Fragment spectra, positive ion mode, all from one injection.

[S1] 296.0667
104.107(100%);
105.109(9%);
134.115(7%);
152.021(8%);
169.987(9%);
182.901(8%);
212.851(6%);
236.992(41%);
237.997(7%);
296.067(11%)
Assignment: [M+K]+ of C8H20NO6P, probably Glycero-3-phosphocholine, C[N+](C)(C)CCOP(=O)([O-])OCC(O)CO. A better scan would help confirm this. Confidence 0.77. Retention 15 s.
Peak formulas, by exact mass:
104.107 C5H14NO+ choline
236.992 C5H11KO6P+ (C3H9N lost)
296.067 C8H20KNO6P+ precursor
Chance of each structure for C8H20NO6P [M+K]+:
Glycero-3-phosphocholine, C[N+](C)(C)CCOP(=O)([O-])OCC(O)CO, p=0.77
not listed, p=0.23

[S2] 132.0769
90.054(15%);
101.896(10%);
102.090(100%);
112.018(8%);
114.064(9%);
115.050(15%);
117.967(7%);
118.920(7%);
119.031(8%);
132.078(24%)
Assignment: Best ion formula, uncertain: C4H10N3O2+. This spectrum alone may not be enough to confirm it. Much of the strong signal is not assigned to this ion. Retention 17 s.

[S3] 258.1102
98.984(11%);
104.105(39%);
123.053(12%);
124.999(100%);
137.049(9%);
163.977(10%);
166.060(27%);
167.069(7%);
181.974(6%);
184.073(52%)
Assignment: Ion formula C8H21NO6P+; adduct and structure open. A better scan would help confirm this. Confidence 0.98. Retention 20 s.
Peak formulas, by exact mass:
98.984 H4O4P+
104.105 C5H14NO+
124.999 C2H6O4P+
184.073 C5H15NO4P+ (C3H6O2 lost)

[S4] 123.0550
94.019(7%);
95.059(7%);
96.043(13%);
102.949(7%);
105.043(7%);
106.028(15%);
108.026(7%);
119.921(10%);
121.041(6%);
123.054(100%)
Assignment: Likely formula C6H6N2O ([M+H]+, ion C6H7N2O+). Retention 22 s.

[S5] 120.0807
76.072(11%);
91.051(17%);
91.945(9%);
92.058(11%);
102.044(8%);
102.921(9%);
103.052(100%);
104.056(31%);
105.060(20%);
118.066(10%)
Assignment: Ion formula C8H10N+; adduct and structure open. A better scan would help confirm this. Retention 31 s.

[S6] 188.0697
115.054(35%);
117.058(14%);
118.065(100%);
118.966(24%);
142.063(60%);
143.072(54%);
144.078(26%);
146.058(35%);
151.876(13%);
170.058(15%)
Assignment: Ion formula C11H10NO2+; adduct and structure open. Retention 55 s.

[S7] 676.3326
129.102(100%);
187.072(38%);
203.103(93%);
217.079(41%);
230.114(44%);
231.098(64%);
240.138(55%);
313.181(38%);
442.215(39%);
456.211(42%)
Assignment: Small ions: 129.102 C6H13N2O+. Retention 183 s.

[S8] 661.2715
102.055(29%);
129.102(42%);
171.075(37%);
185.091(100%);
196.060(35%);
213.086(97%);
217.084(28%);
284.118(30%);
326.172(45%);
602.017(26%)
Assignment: Small ions: 102.055 C4H8NO2+. Retention 199 s.

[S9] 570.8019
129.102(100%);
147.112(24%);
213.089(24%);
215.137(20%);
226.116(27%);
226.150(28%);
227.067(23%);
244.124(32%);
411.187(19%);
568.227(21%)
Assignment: Small ions: 129.102 C6H13N2O+. Retention 217 s.

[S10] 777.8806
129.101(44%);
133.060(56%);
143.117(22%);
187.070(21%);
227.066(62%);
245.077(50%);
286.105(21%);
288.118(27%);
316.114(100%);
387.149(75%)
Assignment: Not annotated. Retention 225 s.

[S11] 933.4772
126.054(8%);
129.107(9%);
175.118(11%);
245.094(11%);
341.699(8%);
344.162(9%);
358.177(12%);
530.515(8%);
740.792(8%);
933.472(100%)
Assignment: Best ion formula, uncertain: C46H65N10O11+. Another ion of the same compound would help confirm this. Retention 256 s.

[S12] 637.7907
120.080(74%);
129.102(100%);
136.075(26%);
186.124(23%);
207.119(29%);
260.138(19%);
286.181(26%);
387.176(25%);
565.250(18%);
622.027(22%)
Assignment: Small ions: 120.080 C8H10N+. Possible markers: 120.080 (phenylalanine immonium). Retention 264 s.

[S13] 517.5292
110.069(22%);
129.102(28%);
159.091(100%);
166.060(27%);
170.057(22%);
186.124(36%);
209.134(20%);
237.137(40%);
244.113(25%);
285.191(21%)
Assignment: Small ions: 159.091 C10H11N2+, 129.102 C6H13N2O+. Possible markers: 159.091 (tryptophan immonium). Retention 287 s.

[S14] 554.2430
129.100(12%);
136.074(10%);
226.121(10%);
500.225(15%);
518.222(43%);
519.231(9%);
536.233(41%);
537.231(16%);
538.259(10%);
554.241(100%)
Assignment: Precursor loses H2O to 536.233, 2 H2O to 518.222. Retention 304 s.

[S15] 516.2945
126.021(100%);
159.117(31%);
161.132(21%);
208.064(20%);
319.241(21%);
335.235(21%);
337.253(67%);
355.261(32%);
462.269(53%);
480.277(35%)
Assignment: Likely formula C26H45NO7S ([M+H]+, ion C26H46NO7S+). Likely class: Steroids and steroid derivatives. Confidence 0.86. Retention 314 s.
Peak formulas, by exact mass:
126.021 C2H8NO3S+
159.117 C12H15+
161.132 C12H17+
208.064 C7H14NO4S+
335.235 C24H31O+
355.261 C24H35O2+
480.277 C26H42NO5S+ (2 H2O lost)
Chance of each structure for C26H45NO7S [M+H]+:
taurohyocholic acid, CC(CCC(=O)NCCS(=O)(=O)O)C1CCC2C3C(O)C(O)C4CC(O)CCC4(C)C3CCC12C, p=0.30
CC(CCC(=O)NCCS(=O)(=O)O)C1CCC2C3(O)CCC4CC(O)CCC4(C)C3CC(O)C12C, p=0.04
not listed, p=0.66

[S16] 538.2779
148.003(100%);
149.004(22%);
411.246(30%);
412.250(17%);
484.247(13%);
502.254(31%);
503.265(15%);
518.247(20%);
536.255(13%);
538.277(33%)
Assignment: [M+Na]+ of C26H45NO7S; probably Taurocholic acid, CC(CCC(=O)NCCS(=O)(=O)O)C1CCC2C3C(O)CC4CC(O)CCC4(C)C3CC(O)C12C or a near isomer. Likely class: Steroids and steroid derivatives. Confidence 0.74. Retention 316 s.
Peak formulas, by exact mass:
412.250 C22H38NO4S+
538.277 C26H45NNaO7S+ precursor
Chance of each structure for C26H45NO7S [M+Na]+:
taurohyocholic acid, CC(CCC(=O)NCCS(=O)(=O)O)C1CCC2C3C(O)C(O)C4CC(O)CCC4(C)C3CCC12C, p=0.16
Taurocholic acid, CC(CCC(=O)NCCS(=O)(=O)O)C1CCC2C3C(O)CC4CC(O)CCC4(C)C3CC(O)C12C, p=0.12
CC(CCC(=O)NCCS(=O)(=O)O)C1CCC2C3CC(O)C4CC(O)CCC4(C)C3CC(O)C12C, p=0.04
CC(CCC(=O)NCCS(=O)(=O)O)C1CCC2C3C(O)CC4CC(O)CCC4(C)C3C(O)CC12C, p=0.03
not listed, p=0.65

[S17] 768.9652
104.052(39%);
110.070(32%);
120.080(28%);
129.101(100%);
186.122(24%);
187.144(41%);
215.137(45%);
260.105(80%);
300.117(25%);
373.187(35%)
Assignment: Small ions: 120.080 C8H10N+. Possible markers: 120.080 (phenylalanine immonium). Retention 322 s.

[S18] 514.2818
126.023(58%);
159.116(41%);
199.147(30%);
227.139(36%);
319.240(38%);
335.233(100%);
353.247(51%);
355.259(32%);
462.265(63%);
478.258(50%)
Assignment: Best ion formula, uncertain: C26H44NO7S+. Likely class: Steroids and steroid derivatives. Confidence 0.88. Retention 325 s.
Peak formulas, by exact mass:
159.116 C12H15+
199.147 C15H19+
319.240 C24H31+
335.233 C24H31O+
355.259 C24H35O2+
478.258 C26H40NO5S+ (2 H2O lost)

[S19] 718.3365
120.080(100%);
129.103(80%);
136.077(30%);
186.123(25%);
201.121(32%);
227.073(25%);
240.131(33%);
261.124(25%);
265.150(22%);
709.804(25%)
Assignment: Small ions: 120.080 C8H10N+. Possible markers: 120.080 (phenylalanine immonium). Retention 327 s.

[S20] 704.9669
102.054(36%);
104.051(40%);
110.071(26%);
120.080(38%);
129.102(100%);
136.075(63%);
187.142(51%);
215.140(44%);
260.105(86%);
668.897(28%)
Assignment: Small ions: 120.080 C8H10N+, 102.054 C4H8NO2+. Possible markers: 120.080 (phenylalanine immonium). Retention 330 s.

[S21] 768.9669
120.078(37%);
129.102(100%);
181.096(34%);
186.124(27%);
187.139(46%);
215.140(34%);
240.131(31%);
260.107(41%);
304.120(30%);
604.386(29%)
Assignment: Small ions: 129.102 C6H13N2O+. Retention 343 s.

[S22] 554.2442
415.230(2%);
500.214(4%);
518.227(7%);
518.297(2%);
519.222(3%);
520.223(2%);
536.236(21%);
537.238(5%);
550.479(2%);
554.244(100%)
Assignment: Candidate ion formulas, none certain: C27H37N3NaO8+, score 0.13. Retention 344 s.

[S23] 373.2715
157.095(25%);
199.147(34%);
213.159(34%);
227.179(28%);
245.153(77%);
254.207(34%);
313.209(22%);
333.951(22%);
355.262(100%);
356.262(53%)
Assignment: Ion formula C24H37O3+; adduct and structure open. Much of the strong signal is not assigned to this ion. Retention 409 s.

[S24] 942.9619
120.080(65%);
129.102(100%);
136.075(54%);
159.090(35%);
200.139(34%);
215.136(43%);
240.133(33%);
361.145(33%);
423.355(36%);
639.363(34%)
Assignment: Small ions: 129.102 C6H13N2O+, 120.080 C8H10N+. Possible markers: 120.080 (phenylalanine immonium). Retention 415 s.

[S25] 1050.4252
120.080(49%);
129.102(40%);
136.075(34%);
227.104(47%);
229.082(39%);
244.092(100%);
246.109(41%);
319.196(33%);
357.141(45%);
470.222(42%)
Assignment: Small ions: 120.080 C8H10N+. Possible markers: 120.080 (phenylalanine immonium). Retention 423 s.

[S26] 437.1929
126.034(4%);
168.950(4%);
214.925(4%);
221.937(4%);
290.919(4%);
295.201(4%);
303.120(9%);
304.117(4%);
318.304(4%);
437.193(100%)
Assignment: Ion formula C24H30NaO6+; adduct and structure open. Another ion of the same compound would help confirm this. Retention 465 s.

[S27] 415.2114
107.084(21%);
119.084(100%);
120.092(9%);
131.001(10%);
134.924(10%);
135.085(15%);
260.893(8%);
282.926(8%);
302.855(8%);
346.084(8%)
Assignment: Likely formula C24H30O6 ([M+H]+, ion C24H31O6+). Confidence 0.70. Retention 467 s.
Peak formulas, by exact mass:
107.084 C8H11+
119.084 C9H11+

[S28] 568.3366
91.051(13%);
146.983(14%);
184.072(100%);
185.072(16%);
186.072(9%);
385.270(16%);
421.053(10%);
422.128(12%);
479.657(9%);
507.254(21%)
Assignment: Probably LPC 22:6, C30H50NO7P, as [M+H]+. Confidence 0.76. Retention 506 s.
Peak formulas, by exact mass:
146.983 C4H4O4P+
184.072 C5H15NO4P+

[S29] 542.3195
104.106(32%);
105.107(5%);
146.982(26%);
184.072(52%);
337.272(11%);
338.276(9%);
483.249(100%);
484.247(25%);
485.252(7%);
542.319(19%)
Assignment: Likely formula C26H50NO7P ([M+Na]+, ion C26H50NNaO7P+). Likely class: Glycerophospholipids. Confidence 0.95. Retention 507 s.
Peak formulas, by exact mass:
104.106 C5H14NO+
146.982 C2H5NaO4P+
483.249 C23H41NaO7P+ (C3H9N lost)
542.319 C26H50NNaO7P+ precursor

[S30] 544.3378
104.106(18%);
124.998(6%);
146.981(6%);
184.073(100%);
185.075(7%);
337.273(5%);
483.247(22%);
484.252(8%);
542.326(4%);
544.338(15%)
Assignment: Probably LPC 20:4, C28H50NO7P, as [M+H]+. Confidence 0.72. Retention 510 s.
Peak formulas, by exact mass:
104.106 C5H14NO+
184.073 C5H15NO4P+
337.273 C21H37O3+
544.338 C28H51NO7P+ precursor

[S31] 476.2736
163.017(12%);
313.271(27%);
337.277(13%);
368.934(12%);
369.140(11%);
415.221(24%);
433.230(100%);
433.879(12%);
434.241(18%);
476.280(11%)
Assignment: Probably LPE 16:0, C21H44NO7P, as [M+Na]+. Confidence 0.76. Retention 519 s.
Peak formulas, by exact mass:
313.271 C19H37O3+
415.221 C19H37NaO6P+ (C2H7NO lost)
433.230 C19H39NaO7P+ (C2H5N lost)

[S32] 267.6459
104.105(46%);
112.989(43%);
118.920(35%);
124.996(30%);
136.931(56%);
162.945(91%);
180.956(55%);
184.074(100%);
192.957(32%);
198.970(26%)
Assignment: Reads as inorganic or metal-containing ion. A better scan would help confirm this. Confidence 0.76. Retention 520 s.

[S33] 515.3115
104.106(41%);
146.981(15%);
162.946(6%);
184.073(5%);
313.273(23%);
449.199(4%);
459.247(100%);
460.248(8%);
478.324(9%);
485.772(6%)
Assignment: Precursor loses C4H8 to 459.247. Small ions: 104.106 C5H14NO+. Possible markers: 104.106 (choline). Retention 521 s.

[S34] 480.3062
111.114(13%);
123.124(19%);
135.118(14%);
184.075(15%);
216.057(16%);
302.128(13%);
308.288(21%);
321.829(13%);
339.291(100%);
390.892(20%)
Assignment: Best ion formula, uncertain: C23H47NO7P+. Much of the strong signal is not assigned to this ion. Retention 527 s.

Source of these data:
Species: Mus musculus
MS platform: maXis
Preparation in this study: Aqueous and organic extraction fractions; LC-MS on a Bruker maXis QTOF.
This injection: extract: aqueous
Project: Mouse dataset
Accession: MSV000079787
